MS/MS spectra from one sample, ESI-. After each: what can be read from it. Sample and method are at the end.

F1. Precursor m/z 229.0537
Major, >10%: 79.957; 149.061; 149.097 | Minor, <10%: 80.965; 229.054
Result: Ion C10H13O4S-, likely [M-H]- of C10H14O4S; structure open. Class: Organic sulfuric acids and derivatives. A better scan would help confirm this. Estimated probability 0.93. The spectrum may be mixed. Observed at 0.8 min. CE 35.
Structure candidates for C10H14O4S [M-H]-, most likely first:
9% thymol sulfate, Cc1ccc(C(C)C)c(OS(=O)(=O)O)c1
3% (4-tert-butylphenyl) hydrogen sulfate, CC(C)(C)c1ccc(OS(=O)(=O)O)cc1 (in silico)
88% not listed

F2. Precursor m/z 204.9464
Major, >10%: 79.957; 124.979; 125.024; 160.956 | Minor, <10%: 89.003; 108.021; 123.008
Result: Ion formula C7H3Cl2O3-; adduct and structure open. Much of the strong signal is not assigned to this ion. The spectrum may be mixed. Observed at 0.9 min. CE 35.

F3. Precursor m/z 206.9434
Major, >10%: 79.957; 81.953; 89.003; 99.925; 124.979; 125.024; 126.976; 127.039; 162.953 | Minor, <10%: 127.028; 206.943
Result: Ion formula C7H3Cl2O3-; adduct and structure open. What was isolated is the M+2 isotope of that ion. Observed at 0.9 min. CE 35.

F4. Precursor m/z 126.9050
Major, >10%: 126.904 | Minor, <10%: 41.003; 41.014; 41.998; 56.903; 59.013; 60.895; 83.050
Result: No annotation. Observed at 1.1 min. CE 35.

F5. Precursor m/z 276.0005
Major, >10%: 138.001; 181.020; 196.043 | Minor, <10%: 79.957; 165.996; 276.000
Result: Assigned ions: 196.043 C9H10NO2S-, 138.001 C6H4NOS-. [M-H]- of C9H11NO5S2; a weak lead is 3-(methylthio)acetaminophen sulfate, CSc1cc(NC(C)=O)ccc1OS(=O)(=O)O or something close to it. Estimated probability 0.53. Observed at 1.1 min. CE 35.
Structure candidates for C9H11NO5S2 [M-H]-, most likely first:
40% 3-(methylthio)acetaminophen sulfate, CSc1cc(NC(C)=O)ccc1OS(=O)(=O)O
60% not listed

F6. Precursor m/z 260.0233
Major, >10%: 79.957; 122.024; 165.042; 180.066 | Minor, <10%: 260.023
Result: Main product ions: 180.066 C9H10NO3-, 122.024 C6H4NO2-. [M-H]- of C9H11NO6S; a weak lead is (4-acetamido-2-methoxyphenyl) hydrogen sulfate, COc1cc(NC(C)=O)ccc1OS(=O)(=O)O or something close to it. Estimated probability 0.51. Observed at 1.2 min. CE 35.
Structure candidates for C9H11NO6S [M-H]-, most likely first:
20% (4-acetamido-2-methoxyphenyl) hydrogen sulfate, COc1cc(NC(C)=O)ccc1OS(=O)(=O)O
80% not listed

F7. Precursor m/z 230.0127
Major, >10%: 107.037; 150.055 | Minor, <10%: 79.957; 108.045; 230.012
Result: [M-H]- of C8H9NO5S; probably Paracetamol sulfate, CC(=O)Nc1ccc(OS(=O)(=O)O)cc1 or a near isomer. Estimated probability 0.82. Observed at 1.2 min. CE 35.
Structure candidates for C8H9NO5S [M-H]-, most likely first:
46% Paracetamol sulfate, CC(=O)Nc1ccc(OS(=O)(=O)O)cc1
54% not listed

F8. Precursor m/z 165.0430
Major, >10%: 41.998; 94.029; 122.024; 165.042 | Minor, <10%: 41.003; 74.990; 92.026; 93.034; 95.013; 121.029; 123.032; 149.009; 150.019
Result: Fragments with one fitting formula: 95.013 C5H3O2-, 94.029 C5H4NO-, 41.003 C2HO-. Observed at 1.3 min. CE 35.

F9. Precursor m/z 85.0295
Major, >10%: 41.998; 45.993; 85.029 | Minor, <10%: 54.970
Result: Ion formula probably C4H5O2-. Observed at 1.5 min. CE 35.

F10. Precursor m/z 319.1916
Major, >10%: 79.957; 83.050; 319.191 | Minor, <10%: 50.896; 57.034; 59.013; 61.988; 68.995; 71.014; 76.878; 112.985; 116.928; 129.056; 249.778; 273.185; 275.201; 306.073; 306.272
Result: Fragments: 273.185 C18H25O2-, 83.050 C5H7O-, 59.013 C2H3O2-, 57.034 C3H5O-. Ion formula probably C19H27O4-. Estimated probability 0.59. Observed at 1.8 min. CE 35.

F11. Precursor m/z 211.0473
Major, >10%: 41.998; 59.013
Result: Main product ions: 59.013 C2H3O2-, 41.998 CNO-. Ion formula probably C7H7N4O4-. Estimated probability 0.89. The spectrum may be mixed. Observed at 1.9 min. CE 35.

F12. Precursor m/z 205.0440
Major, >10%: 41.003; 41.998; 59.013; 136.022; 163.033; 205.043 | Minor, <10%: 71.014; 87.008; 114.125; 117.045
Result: Assigned ions: 163.033 C8H7N2S-, 136.022 C7H6NS-, 117.045 C7H5N2-, 41.998 CNO-, 41.003 C2HO-. Ion formula probably C10H9N2OS-. Estimated probability 0.61. Observed at 2.1 min. CE 35.

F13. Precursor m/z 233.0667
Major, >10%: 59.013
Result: Ion formula C9H13O7-; adduct and structure open. A better scan would help confirm this. Estimated probability 0.97. Observed at 2.2 min. CE 35.

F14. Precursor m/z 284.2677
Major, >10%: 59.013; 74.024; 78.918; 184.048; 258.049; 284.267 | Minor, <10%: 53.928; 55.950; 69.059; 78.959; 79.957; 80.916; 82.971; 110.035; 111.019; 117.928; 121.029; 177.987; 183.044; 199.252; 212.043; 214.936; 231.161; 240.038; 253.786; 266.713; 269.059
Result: Ion formula probably C18H35O2-. What was isolated is the M+1 isotope of that ion. Observed at 2.3 min. CE 35.

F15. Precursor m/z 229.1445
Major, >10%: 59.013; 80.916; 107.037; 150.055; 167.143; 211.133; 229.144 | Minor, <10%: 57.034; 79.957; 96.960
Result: Main product ions: 211.133 C12H19O3-, 167.143 C11H19O-. [M-H]- of C12H22O4; a weak lead is Dodecanedioic acid, O=C(O)CCCCCCCCCCC(=O)O or something close to it. Estimated probability 0.51. Observed at 2.4 min. CE 35.
Structure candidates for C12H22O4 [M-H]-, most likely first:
51% Dodecanedioic acid, O=C(O)CCCCCCCCCCC(=O)O
49% not listed

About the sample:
Sample origin: Homo sapiens
Instrument: Thermo Orbitrap Fusion Lumos Tribrid
Study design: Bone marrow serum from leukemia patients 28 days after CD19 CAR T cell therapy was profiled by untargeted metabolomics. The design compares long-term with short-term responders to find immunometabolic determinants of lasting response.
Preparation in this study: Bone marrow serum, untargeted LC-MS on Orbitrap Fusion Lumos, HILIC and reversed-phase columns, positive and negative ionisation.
Sample metadata: clinical group: leukemia, short-term responder to CD19 CAR T therapy; material: bone marrow serum; treatment: CD19 CAR T cell therapy; method: HILIC negative; time: day 28 after CAR T infusion
Dataset: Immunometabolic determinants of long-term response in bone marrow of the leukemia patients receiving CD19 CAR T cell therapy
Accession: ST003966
